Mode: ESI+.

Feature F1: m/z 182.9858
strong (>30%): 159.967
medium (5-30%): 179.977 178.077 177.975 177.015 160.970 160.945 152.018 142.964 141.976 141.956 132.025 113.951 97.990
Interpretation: Reads as inorganic or metal-containing ion. A better scan would help confirm this. Elutes at 137 s.

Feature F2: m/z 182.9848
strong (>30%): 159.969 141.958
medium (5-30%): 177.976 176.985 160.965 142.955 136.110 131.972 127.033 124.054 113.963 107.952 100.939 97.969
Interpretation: Reads as inorganic or metal-containing ion. Elutes at 138 s.

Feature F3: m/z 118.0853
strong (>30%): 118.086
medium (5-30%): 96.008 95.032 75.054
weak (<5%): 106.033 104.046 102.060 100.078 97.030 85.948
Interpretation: Small ions: 75.054 C2H7N2O+. No confident formula. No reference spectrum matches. Elutes at 140 s.

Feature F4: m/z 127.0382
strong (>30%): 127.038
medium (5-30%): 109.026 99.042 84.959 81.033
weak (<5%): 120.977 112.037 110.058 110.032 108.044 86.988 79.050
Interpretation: Ion formula probably C6H7O3+. A better scan would help confirm this. Elutes at 141 s.

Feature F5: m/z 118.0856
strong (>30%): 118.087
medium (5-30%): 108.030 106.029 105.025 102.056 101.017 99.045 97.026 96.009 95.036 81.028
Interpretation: Ion formula probably C5H12NO2+. Elutes at 145 s.

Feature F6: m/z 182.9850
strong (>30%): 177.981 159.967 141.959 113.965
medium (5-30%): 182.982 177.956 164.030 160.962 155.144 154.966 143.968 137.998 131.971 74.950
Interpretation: Reads as inorganic or metal-containing ion. Elutes at 145 s.

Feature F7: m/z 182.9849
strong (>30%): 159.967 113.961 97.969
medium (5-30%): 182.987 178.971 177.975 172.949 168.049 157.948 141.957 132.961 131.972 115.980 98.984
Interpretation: Reads as inorganic or metal-containing ion. Elutes at 152 s.

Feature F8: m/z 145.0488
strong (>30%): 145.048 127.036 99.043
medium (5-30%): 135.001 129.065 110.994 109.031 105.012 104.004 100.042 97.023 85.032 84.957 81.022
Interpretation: Ion formula probably C6H9O4+. Elutes at 155 s.

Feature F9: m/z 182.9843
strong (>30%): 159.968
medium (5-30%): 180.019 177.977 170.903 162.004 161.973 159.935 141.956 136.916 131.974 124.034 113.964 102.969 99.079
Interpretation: Reads as inorganic or metal-containing ion. A better scan would help confirm this. Elutes at 156 s.

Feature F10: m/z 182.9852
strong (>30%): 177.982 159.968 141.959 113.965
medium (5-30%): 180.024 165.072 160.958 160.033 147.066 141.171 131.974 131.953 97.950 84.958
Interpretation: Reads as inorganic or metal-containing ion. A better scan would help confirm this. Elutes at 157 s.

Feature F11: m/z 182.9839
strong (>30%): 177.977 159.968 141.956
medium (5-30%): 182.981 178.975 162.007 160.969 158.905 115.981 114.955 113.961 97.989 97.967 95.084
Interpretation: Reads as inorganic or metal-containing ion. Elutes at 158 s.

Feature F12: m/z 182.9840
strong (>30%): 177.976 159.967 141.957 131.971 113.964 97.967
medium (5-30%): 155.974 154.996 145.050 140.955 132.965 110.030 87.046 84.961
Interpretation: Reads as inorganic or metal-containing ion. Elutes at 159 s.

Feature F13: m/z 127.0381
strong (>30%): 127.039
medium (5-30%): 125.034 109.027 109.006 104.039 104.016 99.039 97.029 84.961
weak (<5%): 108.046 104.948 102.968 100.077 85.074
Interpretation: Ion formula probably C6H7O3+. A better scan would help confirm this. Elutes at 160 s.

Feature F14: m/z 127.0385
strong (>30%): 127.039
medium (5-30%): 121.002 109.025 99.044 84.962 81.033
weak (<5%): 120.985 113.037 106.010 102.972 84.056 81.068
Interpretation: Ion formula probably C6H7O3+. A better scan would help confirm this. Elutes at 161 s.

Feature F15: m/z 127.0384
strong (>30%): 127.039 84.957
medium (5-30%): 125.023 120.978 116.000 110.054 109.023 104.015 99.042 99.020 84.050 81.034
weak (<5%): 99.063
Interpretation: Mass differences fit CO to 99.042, CH2O2 to 81.034. No confident formula. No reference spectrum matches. Elutes at 162 s.

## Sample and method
Sample origin: Homo sapiens
Acquired on: maXis
This injection: blank injection
Sample metadata: material: sputum; method: Bruker maXis Impact II, C18 reversed-phase LC-MS/MS; extract: ethyl acetate and methanol; clinical group: cystic fibrosis
Title: Longitudinal CF Sputum Samples
